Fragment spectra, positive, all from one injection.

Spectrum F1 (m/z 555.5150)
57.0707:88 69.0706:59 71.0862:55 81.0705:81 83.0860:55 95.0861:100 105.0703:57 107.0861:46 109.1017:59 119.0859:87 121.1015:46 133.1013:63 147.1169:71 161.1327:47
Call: Fragments with one fitting formula: 161.1327 C12H17+, 147.1169 C11H15+, 119.0859 C9H11+, 109.1017 C8H13+, 107.0861 C8H11+, 105.0703 C8H9+, 95.0861 C7H11+, 83.0860 C6H11+, 81.0705 C6H9+, 71.0862 C5H11+, 69.0706 C5H9+, 57.0707 C4H9+. Retention 10.6 min.

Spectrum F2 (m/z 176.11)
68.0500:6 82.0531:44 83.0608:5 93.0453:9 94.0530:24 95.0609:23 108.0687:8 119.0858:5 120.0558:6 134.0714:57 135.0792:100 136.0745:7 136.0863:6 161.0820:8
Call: Unknown. Retention 10.6 min.

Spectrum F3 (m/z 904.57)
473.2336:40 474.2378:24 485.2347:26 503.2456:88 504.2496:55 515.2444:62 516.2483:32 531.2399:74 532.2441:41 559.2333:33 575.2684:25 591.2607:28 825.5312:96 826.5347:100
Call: Tentative composition C55H75N4O7+. The selected precursor is its M+1 isotope peak. Retention 10.8 min.

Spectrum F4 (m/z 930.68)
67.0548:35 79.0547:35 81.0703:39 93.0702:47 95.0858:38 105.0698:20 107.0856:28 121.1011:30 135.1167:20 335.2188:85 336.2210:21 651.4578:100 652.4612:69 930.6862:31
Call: Fragments with one fitting formula: 107.0856 C8H11+, 105.0698 C8H9+, 95.0858 C7H11+, 93.0702 C7H9+, 81.0703 C6H9+, 79.0547 C6H7+, 67.0548 C5H7+. Retention 10.5 min.

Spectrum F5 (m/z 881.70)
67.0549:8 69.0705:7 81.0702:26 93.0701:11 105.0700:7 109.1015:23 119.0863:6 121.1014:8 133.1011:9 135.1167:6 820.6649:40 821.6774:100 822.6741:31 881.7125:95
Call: Fragments with one fitting formula: 119.0863 C9H11+, 109.1015 C8H13+, 105.0700 C8H9+, 93.0701 C7H9+, 81.0702 C6H9+, 69.0705 C5H9+, 67.0549 C5H7+. Retention 10.7 min.

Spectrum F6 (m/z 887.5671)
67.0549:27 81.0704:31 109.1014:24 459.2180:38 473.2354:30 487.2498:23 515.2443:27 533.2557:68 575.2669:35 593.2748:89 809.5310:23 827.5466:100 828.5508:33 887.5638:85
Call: Fragments with one fitting formula: 109.1014 C8H13+, 81.0704 C6H9+, 67.0549 C5H7+. Retention 10.9 min.

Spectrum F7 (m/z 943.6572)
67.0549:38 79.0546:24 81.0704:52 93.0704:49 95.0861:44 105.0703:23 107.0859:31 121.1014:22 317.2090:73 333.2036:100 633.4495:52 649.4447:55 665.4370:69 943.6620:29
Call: Fragments with one fitting formula: 107.0859 C8H11+, 105.0703 C8H9+, 95.0861 C7H11+, 93.0704 C7H9+, 81.0704 C6H9+, 79.0546 C6H7+, 67.0549 C5H7+. Retention 10.5 min.

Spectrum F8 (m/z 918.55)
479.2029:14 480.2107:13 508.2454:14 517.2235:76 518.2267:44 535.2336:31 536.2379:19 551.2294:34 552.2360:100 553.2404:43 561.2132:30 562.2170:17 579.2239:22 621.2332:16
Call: Tentative composition C55H73N4O8+. The selected precursor is its M+1 isotope peak. Retention 10.9 min.

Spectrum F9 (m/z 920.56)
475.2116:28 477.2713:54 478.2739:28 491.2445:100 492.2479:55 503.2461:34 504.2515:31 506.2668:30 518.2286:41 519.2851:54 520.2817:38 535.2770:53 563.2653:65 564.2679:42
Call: Tentative composition C55H75N4O8+. The selected precursor is its M+1 isotope peak. Retention 10.4 min.

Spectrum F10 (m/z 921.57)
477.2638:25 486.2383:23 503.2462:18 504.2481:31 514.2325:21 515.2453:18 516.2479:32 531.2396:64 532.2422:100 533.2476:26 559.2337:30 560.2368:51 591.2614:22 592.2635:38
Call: Not annotated. Retention 10.7 min.

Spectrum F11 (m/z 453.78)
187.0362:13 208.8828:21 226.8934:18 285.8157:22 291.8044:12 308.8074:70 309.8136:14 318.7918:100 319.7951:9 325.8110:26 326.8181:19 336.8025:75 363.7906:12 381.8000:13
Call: Likely inorganic or metal-containing ion. Retention 10.7 min.

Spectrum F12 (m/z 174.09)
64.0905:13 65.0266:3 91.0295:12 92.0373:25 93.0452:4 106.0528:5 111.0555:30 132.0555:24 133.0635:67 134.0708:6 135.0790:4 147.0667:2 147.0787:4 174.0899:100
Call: Fragments with one fitting formula: 134.0708 C7H8N3+, 132.0555 C7H6N3+. Retention 10.6 min.

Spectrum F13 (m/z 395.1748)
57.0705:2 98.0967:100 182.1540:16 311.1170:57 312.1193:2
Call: Fragments with one fitting formula: 98.0967 C6H12N+. Retention 10.6 min.

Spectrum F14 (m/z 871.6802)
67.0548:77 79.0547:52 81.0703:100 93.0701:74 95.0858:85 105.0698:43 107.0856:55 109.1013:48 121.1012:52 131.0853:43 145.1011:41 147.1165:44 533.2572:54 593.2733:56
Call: Fragments with one fitting formula: 147.1165 C11H15+, 145.1011 C11H13+, 131.0853 C10H11+, 109.1013 C8H13+, 107.0856 C8H11+, 105.0698 C8H9+, 95.0858 C7H11+, 93.0701 C7H9+, 81.0703 C6H9+, 79.0547 C6H7+, 67.0548 C5H7+. Retention 10.8 min.

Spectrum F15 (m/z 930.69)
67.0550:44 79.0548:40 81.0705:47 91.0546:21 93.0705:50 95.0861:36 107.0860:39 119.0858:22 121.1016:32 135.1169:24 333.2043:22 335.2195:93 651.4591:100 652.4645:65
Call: Tentative composition C57H94NaO8+. Retention 10.5 min.

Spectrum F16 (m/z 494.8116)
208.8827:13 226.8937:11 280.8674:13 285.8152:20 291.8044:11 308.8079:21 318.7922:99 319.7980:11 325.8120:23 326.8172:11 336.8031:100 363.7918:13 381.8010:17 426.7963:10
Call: Likely inorganic or metal-containing ion. Retention 10.5 min.

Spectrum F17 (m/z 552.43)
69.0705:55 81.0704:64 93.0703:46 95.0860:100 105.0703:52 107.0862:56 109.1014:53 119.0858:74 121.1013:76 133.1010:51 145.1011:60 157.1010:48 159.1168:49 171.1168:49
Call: Fragments with one fitting formula: 171.1168 C13H15+, 159.1168 C12H15+, 157.1010 C12H13+, 145.1011 C11H13+, 119.0858 C9H11+, 109.1014 C8H13+, 107.0862 C8H11+, 105.0703 C8H9+, 95.0860 C7H11+, 93.0703 C7H9+, 81.0704 C6H9+, 69.0705 C5H9+. Retention 10.6 min.

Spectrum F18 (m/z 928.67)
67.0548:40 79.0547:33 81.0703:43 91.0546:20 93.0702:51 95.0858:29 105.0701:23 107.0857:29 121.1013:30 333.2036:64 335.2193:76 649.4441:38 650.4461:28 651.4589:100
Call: Tentative composition C57H92NaO8+. The selected precursor is its M+1 isotope peak. Retention 10.6 min.

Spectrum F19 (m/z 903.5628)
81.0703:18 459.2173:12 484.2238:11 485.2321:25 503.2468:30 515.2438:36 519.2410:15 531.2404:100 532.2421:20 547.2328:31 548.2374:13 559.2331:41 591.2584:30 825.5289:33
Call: Fragments with one fitting formula: 81.0703 C6H9+. Retention 10.6 min.

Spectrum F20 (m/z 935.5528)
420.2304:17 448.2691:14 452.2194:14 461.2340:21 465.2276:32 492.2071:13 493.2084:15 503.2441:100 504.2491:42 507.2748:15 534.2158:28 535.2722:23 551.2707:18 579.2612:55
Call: No annotation. Retention 10.4 min.

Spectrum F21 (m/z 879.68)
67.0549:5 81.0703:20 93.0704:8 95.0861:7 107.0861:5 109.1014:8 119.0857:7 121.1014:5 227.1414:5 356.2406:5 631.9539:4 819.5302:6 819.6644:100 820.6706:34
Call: Fragments with one fitting formula: 119.0857 C9H11+, 109.1014 C8H13+, 107.0861 C8H11+, 95.0861 C7H11+, 93.0704 C7H9+, 81.0703 C6H9+, 67.0549 C5H7+. Retention 10.6 min.

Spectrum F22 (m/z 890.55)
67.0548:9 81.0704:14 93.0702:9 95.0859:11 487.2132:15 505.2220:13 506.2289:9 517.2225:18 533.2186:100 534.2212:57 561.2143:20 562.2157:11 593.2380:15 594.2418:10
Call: Likely formula C54H72N4O7 ([M+H]+, ion C54H73N4O7+). Class: Tetrapyrroles and derivatives. The selected precursor is its M+1 isotope peak. Retention 10.8 min.

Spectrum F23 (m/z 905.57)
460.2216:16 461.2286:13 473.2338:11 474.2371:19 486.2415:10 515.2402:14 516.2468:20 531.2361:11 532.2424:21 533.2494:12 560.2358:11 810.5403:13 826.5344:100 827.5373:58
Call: Likely formula C55H74N4O7 ([M+H]+, ion C55H75N4O7+). The selected precursor is its M+2 isotope peak. Retention 10.6 min.

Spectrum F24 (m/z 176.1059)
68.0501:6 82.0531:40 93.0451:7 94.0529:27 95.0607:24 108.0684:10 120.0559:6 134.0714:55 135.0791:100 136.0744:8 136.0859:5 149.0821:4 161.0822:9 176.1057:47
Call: Fragments with one fitting formula: 134.0714 C7H8N3+, 120.0559 C6H6N3+, 68.0501 C4H6N+. Retention 10.8 min.

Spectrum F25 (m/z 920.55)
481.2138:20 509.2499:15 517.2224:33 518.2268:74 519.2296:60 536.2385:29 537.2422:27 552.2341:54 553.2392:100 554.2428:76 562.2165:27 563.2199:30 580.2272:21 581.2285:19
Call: Not annotated. Retention 10.9 min.

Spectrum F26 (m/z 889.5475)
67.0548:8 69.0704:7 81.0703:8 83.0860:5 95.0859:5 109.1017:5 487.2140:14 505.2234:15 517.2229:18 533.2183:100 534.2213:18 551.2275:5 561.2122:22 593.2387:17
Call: Fragments with one fitting formula: 109.1017 C8H13+, 95.0859 C7H11+, 83.0860 C6H11+, 81.0703 C6H9+, 69.0704 C5H9+, 67.0548 C5H7+. Retention 10.7 min.

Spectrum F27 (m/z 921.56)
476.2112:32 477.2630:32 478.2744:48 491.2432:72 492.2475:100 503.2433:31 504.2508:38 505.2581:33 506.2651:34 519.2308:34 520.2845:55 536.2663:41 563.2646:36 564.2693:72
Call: Tentative composition C55H75N4O8+. The selected precursor is its M+2 isotope peak. Retention 10.5 min.

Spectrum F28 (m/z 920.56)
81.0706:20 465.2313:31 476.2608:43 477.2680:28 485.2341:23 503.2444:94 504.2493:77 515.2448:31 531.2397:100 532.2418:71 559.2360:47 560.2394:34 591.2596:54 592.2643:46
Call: Likely formula C55H74N4O8 ([M+H]+, ion C55H75N4O8+). The selected precursor is its M+1 isotope peak. Retention 10.8 min.

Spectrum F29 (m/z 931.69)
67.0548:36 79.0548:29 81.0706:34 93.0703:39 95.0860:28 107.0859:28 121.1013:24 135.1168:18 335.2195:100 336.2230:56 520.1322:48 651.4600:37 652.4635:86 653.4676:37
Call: Tentative composition C57H94NaO8+. Retention 10.6 min.

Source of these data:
Organism or sample type: Euphorbiaceae
Acquired on: Q-Exactive Plus
Study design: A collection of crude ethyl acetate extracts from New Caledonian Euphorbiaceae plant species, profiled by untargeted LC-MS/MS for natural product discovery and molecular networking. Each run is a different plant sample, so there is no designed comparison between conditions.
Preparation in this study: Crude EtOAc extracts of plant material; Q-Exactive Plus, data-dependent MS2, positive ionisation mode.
Setting: New Caledonia
Extract: ethyl acetate
Method: Q-Exactive Plus, ddMS2, positive mode
Material: plant crude extract
Study: New Caledonian Euphorbiaceae part1
Tags: euphorbiaceae, new-caledonia
